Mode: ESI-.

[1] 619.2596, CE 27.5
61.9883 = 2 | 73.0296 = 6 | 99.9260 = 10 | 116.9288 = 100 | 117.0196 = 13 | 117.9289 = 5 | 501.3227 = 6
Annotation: Small ions: 117.0196 C4H5O4-, 73.0296 C3H5O2-.

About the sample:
Source given for the study: Ziziphus jujuba
MS platform: Q Exactive
Project: Reference metabolome of Ziziphus jujuba, several tissues, redundant spectra removed
